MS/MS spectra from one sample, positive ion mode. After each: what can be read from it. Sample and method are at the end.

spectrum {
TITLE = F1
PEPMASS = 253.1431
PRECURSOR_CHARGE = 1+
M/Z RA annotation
57.0704 55 C4H9+
69.0705 28
81.0334 34 C5H5O+
81.0698 31 C6H9+
83.0855 26
84.9599 35
98.9842 180
108.8810 27
109.0286 34 C6H5O2+
111.9892 30
200.0936 29
225.1487 730 C13H21O3+ (CO lost)
226.1521 42
253.1430 999 C14H21O4+ precursor
}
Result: Best ion formula, uncertain: C14H21O4+. Confidence 0.89. Observed at 320 s.
Ranked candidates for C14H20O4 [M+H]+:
  4-hydroxy-6-(2-oxononyl)pyran-2-one, CCCCCCCC(=O)Cc1cc(O)cc(=O)o1, p=0.09
  CCCCCCCc1cc(OC)c(C=O)c(=O)o1 (in silico), p=0.06
  CCCCCCCCc1cc(O)c(C=O)c(=O)o1 (in silico), p=0.04
  not listed, p=0.81

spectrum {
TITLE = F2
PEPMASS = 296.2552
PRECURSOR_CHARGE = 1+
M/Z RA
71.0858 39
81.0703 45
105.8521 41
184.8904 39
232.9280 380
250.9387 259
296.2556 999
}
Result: Reads as inorganic or metal-containing ion. A better scan would help confirm this. Confidence 0.78. Observed at 302 s.

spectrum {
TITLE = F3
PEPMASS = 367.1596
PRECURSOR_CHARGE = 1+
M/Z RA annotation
71.0495 50 C4H7O+
75.0443 129 C3H7O2+
81.0336 62 C5H5O+
85.0286 302 C4H5O2+
87.0441 55 C4H7O2+
95.0491 255 C6H7O+
97.0288 55 C5H5O2+
99.0439 416 C5H7O2+
109.0284 228 C6H5O2+
125.0598 188 C7H9O2+
127.0386 119 C6H7O3+
141.0546 316 C7H9O3+
155.0703 999 C8H11O3+
159.0654 73 C7H11O4+
}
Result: Best ion formula, uncertain: C15H27O10+. Confidence 0.88. Observed at 323 s.

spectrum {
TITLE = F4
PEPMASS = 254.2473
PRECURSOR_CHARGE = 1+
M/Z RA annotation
57.0704 48 C4H9+
67.8937 21
67.8977 25
69.0702 37 C5H9+
71.0859 33 C5H11+
83.0857 42 C6H11+
100.0757 246 C5H10NO+
195.1385 182
209.1179 63
212.2011 119 C13H26NO+ (C3H6 lost)
254.2480 999 C16H32NO+ precursor
}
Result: Best ion formula, uncertain: C16H32NO+. Confidence 0.80. Observed at 310 s.

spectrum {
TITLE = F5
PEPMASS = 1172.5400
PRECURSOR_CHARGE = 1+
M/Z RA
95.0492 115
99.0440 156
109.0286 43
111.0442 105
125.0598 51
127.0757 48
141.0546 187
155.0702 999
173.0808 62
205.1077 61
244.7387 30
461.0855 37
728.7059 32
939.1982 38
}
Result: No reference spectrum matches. Formula: undetermined. By mass alone: 155.0702 C8H11O3+, 141.0546 C7H9O3+, 125.0598 C7H9O2+, 111.0442 C6H7O2+, 99.0440 C5H7O2+, 95.0492 C6H7O+. Observed at 309 s.

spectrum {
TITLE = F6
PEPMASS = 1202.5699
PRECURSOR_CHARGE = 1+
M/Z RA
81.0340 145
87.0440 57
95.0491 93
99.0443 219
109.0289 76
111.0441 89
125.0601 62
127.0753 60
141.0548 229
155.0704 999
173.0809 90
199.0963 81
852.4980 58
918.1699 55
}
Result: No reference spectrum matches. Formula: undetermined. By mass alone: 173.0809 C8H13O4+, 155.0704 C8H11O3+, 141.0548 C7H9O3+, 127.0753 C7H11O2+, 125.0601 C7H9O2+, 111.0441 C6H7O2+, 109.0289 C6H5O2+, 99.0443 C5H7O2+, 95.0491 C6H7O+, 87.0440 C4H7O2+, 81.0340 C5H5O+. Observed at 322 s.

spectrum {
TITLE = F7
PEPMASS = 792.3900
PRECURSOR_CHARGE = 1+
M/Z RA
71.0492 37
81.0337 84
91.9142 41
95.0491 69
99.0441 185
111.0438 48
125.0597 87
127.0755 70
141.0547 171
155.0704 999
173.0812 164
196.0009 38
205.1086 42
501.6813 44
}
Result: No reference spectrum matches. Formula: undetermined. By mass alone: 155.0704 C8H11O3+, 141.0547 C7H9O3+, 127.0755 C7H11O2+, 125.0597 C7H9O2+, 99.0441 C5H7O2+, 95.0491 C6H7O+, 81.0337 C5H5O+. Observed at 327 s.

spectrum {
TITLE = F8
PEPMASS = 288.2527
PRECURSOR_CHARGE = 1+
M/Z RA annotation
57.0703 26 C4H9+
59.0494 23
90.9764 163
91.9114 30
102.0552 278 C4H8NO2+
116.0707 582 C5H10NO2+
135.0444 56
245.8234 26
263.9958 21
288.2534 999 C16H34NO3+ precursor
}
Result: [M+H]+ of C16H33NO3; probably 2-(dodecylamino)-3-hydroxybutanoic acid, CCCCCCCCCCCCNC(C(=O)O)C(C)O or a near isomer. Confidence 0.79. Observed at 311 s.
Ranked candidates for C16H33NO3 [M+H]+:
  2-(dodecylamino)-3-hydroxybutanoic acid, CCCCCCCCCCCCNC(C(=O)O)C(C)O, p=0.35
  3-[2-hydroxydodecyl(methyl)amino]propanoic acid, CCCCCCCCCCC(O)CN(C)CCC(=O)O, p=0.06
  not listed, p=0.59

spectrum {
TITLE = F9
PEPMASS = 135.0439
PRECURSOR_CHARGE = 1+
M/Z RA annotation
53.0390 85 C4H5+ (C4H2O2 lost)
76.9336 77
79.0544 694 C6H7+ (C2O2 lost)
91.0541 126 C7H7+ (CO2 lost)
93.0450 84
93.0699 209
107.0492 631 C7H7O+ (CO lost)
107.0856 723
109.0761 164
135.0443 999 C8H7O2+ precursor
}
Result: Composition C8H7O2+; not identified further. Confidence 1.00. Observed at 310 s.

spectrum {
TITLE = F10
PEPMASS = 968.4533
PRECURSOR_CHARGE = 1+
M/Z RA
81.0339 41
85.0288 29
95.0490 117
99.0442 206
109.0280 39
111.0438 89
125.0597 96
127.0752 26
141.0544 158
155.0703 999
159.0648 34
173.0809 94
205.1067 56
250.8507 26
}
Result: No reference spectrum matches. Formula: undetermined. By mass alone: 173.0809 C8H13O4+, 155.0703 C8H11O3+, 141.0544 C7H9O3+, 125.0597 C7H9O2+, 111.0438 C6H7O2+, 99.0442 C5H7O2+, 95.0490 C6H7O+. Observed at 326 s.

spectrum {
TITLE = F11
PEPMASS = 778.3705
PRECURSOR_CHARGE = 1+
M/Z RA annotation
81.0336 110 C5H5O+
85.0285 37
95.0492 121 C6H7O+
99.0441 193 C5H7O2+
125.0594 58 C7H9O2+
127.0749 34
141.0543 185 C7H9O3+
155.0702 999 C8H11O3+
159.0650 48 C7H11O4+
173.0812 101 C8H13O4+
191.0907 37
205.1079 41 C9H17O5+
428.0682 35
510.2661 33
}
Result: Best ion formula, uncertain: C32H60NO20+. Confidence 0.66. Observed at 316 s.

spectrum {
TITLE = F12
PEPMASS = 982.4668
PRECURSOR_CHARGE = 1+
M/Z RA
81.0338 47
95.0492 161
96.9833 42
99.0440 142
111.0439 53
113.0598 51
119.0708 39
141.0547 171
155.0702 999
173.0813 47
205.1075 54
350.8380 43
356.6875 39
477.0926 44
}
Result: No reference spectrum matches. Formula: undetermined. By mass alone: 155.0702 C8H11O3+, 141.0547 C7H9O3+, 113.0598 C6H9O2+, 111.0439 C6H7O2+, 99.0440 C5H7O2+, 95.0492 C6H7O+. Observed at 306 s.

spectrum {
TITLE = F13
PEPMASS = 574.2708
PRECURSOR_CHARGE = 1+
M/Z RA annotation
75.0445 49 C3H7O2+
81.0337 55 C5H5O+
85.0284 61 C4H5O2+
95.0492 77 C6H7O+
99.0439 261 C5H7O2+
109.0285 166 C6H5O2+
111.0442 97 C6H7O2+
141.0547 265 C7H9O3+
155.0701 999 C8H11O3+
159.0652 161 C7H11O4+
173.0804 174 C8H13O4+
191.0918 45 C8H15O5+
215.9534 46
231.8071 57
}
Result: C23H44NO15+; most likely C23H40O15 as [M+NH4]+. No structure assigned. Confidence 0.80. Observed at 305 s.

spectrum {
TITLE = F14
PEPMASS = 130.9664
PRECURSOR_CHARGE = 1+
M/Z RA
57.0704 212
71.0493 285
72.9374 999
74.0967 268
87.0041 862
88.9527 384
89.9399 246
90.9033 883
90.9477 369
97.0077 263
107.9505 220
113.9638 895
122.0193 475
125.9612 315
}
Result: Probably not a sample metabolite as such: iron adduct ion, FeC2H5NO2+. Confidence 0.97. Observed at 313 s.

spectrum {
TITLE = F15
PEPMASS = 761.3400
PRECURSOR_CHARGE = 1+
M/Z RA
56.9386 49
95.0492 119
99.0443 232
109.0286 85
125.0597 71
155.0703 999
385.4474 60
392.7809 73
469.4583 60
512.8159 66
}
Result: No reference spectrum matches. Formula: undetermined. By mass alone: 155.0703 C8H11O3+, 125.0597 C7H9O2+, 109.0286 C6H5O2+, 99.0443 C5H7O2+, 95.0492 C6H7O+. Observed at 313 s.

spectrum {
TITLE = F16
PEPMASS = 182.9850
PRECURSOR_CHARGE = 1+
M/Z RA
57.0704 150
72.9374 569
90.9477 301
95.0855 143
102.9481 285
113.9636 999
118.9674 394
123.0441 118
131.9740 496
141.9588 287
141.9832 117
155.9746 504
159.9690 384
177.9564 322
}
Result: Reads as inorganic or metal-containing ion. Confidence 0.80. Observed at 318 s.

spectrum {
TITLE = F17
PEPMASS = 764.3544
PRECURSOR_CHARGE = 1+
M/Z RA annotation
91.9097 44
95.0489 114 C6H7O+
99.0439 233 C5H7O2+
109.0283 40
111.0444 58 C6H7O2+
113.0597 39
125.0602 127 C7H9O2+
127.0750 42 C7H11O2+
141.0546 157 C7H9O3+
155.0703 999 C8H11O3+
156.0737 38
173.0807 132 C8H13O4+
489.2075 42
539.6746 40
}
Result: C31H58NO20+; most likely C31H54O20 as [M+NH4]+. No structure assigned. Confidence 0.83. Observed at 311 s.

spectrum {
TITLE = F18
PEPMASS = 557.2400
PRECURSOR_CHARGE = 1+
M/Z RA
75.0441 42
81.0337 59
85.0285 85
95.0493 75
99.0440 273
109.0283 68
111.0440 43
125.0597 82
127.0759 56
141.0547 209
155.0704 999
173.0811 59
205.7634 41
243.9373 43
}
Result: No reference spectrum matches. Formula candidates: C27H41O10S+ (score 0.12, explains 83%). By mass alone: 173.0811 C8H13O4+, 155.0704 C8H11O3+, 141.0547 C7H9O3+, 127.0759 C7H11O2+, 125.0597 C7H9O2+, 109.0283 C6H5O2+, 99.0440 C5H7O2+, 95.0493 C6H7O+, 85.0285 C4H5O2+, 81.0337 C5H5O+. Observed at 311 s.

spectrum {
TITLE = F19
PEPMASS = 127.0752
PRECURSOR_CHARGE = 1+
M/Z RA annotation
53.0391 28 C4H5+ (C3H6O2 lost)
65.0390 18
67.0546 78 C5H7+ (C2H4O2 lost)
69.0339 21 C4H5O+ (C3H6O lost)
71.0495 32 C4H7O+ (C3H4O lost)
81.0336 159 C5H5O+ (C2H6O lost)
82.0415 17
84.9598 41
95.0491 509 C6H7O+ (CH4O lost)
97.0284 17
97.0648 140 C6H9O+ (CH2O lost)
109.0284 24
112.0519 43
127.0753 999 C7H11O2+ precursor
}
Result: C7H11O2+; most likely C7H10O2 as [M+H]+. No structure assigned. Confidence 0.75. Observed at 312 s.

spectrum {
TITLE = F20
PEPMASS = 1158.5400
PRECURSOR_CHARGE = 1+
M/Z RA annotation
70.0654 70
81.0338 57 C5H5O+
85.0286 47 C4H5O2+
95.0492 61 C6H7O+
99.0440 149 C5H7O2+
109.0284 38
125.0595 45 C7H9O2+
127.0748 48 C7H11O2+
141.0543 211 C7H9O3+
155.0703 999 C8H11O3+
156.0738 39
159.0654 100 C7H11O4+
173.0808 165 C8H13O4+
205.1073 43 C9H17O5+
}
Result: Best ion formula, uncertain: C48H88NO30+. Confidence 0.58. Observed at 305 s.
Ranked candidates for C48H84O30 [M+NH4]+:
  COCC1OC2OC3C(COC)OC(OC4C(COC)OC(OC5C(COC)OC(OC6C(COC)OC(OC7C(COC)OC(OC1C(O)C2OC)C(OC)C7O)C(OC)C6O)C(OC)C5O)C(OC)C4O)C(OC)C3O, p=0.30
  COC1C2OC(CO)C(OC3OC(CO)C(OC4OC(CO)C(OC5OC(CO)C(OC6OC(CO)C(OC7OC(CO)C(O2)C(OC)C7OC)C(OC)C6OC)C(OC)C5OC)C(OC)C4OC)C(OC)C3OC)C1OC, p=0.08
  not listed, p=0.62

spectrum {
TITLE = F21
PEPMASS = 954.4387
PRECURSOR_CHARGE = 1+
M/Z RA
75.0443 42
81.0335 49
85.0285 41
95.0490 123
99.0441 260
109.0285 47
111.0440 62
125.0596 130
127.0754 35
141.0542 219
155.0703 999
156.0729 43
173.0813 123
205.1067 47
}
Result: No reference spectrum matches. Formula: undetermined. By mass alone: 155.0703 C8H11O3+, 125.0596 C7H9O2+, 111.0440 C6H7O2+, 99.0441 C5H7O2+, 95.0490 C6H7O+. Observed at 325 s.

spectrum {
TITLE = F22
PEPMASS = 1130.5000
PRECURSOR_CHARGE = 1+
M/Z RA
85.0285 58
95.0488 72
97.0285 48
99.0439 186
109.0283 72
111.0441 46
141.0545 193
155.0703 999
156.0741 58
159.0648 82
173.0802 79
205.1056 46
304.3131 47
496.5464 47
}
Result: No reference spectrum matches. Formula: undetermined. By mass alone: 155.0703 C8H11O3+, 141.0545 C7H9O3+, 109.0283 C6H5O2+, 99.0439 C5H7O2+, 85.0285 C4H5O2+. Observed at 302 s.

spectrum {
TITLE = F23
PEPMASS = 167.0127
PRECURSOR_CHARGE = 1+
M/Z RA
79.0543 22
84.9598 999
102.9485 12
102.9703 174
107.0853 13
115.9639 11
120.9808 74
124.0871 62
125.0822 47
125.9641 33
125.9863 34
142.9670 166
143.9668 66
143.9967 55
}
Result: Probably not a sample metabolite as such: calcium adduct ion, CaC5H7N2O2+. Confidence 0.86. Observed at 314 s.

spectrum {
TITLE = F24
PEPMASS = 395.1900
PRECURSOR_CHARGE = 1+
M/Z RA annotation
95.0490 374 C6H7O+
99.0440 315 C5H7O2+
125.0599 105 C7H9O2+
127.0757 54 C7H11O2+
130.9180 38
155.0703 999 C8H11O3+
173.0798 51
}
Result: C17H31O10+; most likely C17H30O10 as [M+H]+. No structure assigned. A better scan would help confirm this. Confidence 0.72. Observed at 325 s.

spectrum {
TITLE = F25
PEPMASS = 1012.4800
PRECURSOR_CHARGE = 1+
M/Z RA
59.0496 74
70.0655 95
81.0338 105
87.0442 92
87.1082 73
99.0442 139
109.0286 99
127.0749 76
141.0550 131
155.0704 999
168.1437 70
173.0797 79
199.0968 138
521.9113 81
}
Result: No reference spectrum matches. Formula: undetermined. By mass alone: 155.0704 C8H11O3+, 141.0550 C7H9O3+, 109.0286 C6H5O2+, 99.0442 C5H7O2+, 87.0442 C4H7O2+, 81.0338 C5H5O+, 70.0655 C4H8N+, 59.0496 C3H7O+. Observed at 312 s.

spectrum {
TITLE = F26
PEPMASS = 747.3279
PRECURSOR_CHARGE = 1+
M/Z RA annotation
70.0653 69
85.0286 64 C4H5O2+
95.0493 96 C6H7O+
99.0441 279 C5H7O2+
127.0746 59 C7H11O2+
141.0547 251 C7H9O3+
148.8251 55
155.0702 999 C8H11O3+
173.0814 233 C8H13O4+
215.2271 61
343.9045 62
684.2862 69
}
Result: Best ion formula, uncertain: C31H55O20+. Another ion of the same compound would help confirm this. Confidence 0.69. Observed at 303 s.

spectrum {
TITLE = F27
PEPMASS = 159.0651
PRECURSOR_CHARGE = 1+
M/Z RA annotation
57.0340 304 C3H5O+
69.0338 646 C4H5O+ (C3H6O3 lost)
76.9332 386
81.0336 415 C5H5O+ (C2H6O3 lost)
85.0285 418 C4H5O2+ (C3H6O2 lost)
97.0285 251 C5H5O2+ (C2H6O2 lost)
99.0440 567 C5H7O2+ (C2H4O2 lost)
102.0914 344
109.0283 248 C6H5O2+ (CH6O2 lost)
113.9638 240
117.9595 999
127.0391 394 C6H7O3+ (CH4O lost)
135.9704 299
159.0653 498 C7H11O4+ precursor
}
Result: C7H11O4+; most likely C7H10O4 as [M+H]+. No structure assigned. Confidence 0.75. Observed at 324 s.

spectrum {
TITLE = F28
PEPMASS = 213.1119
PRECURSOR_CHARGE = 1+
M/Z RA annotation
73.0652 884 C4H9O+
81.0339 96 C5H5O+
84.9597 73
88.0758 310
97.0649 123 C6H9O+
109.0284 300 C6H5O2+
111.0440 111 C6H7O2+
113.0594 75 C6H9O2+
131.9297 280
139.0389 582 C7H7O3+ (C4H10O lost)
141.0008 142
141.0547 999 C7H9O3+ (C4H8O lost)
149.9402 483
213.1118 968 C11H17O4+ precursor
}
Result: C11H17O4+; most likely C11H16O4 as [M+H]+. No structure assigned. A better scan would help confirm this. Confidence 0.79. Observed at 317 s.

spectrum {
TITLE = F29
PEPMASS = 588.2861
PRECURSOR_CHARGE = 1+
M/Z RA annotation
75.0444 33
81.0335 127 C5H5O+
95.0491 142 C6H7O+
97.0284 36
99.0441 191 C5H7O2+
109.0285 47 C6H5O2+
111.0439 57 C6H7O2+
127.0754 56 C7H11O2+
141.0545 172 C7H9O3+
155.0702 999 C8H11O3+
159.0645 45 C7H11O4+
166.9143 38
173.0815 113 C8H13O4+
191.0912 45 C8H15O5+
}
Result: Best ion formula, uncertain: C24H46NO15+. Confidence 0.67. Observed at 307 s.

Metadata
Sample origin: Homo sapiens
Instrument: Q Exactive
Preparation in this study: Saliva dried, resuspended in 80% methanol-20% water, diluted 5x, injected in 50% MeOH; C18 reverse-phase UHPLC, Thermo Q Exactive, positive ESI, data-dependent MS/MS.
Sample: material: saliva; extract: 80% methanol; time: waking
Project: SEED - Saliva Dataset
MassIVE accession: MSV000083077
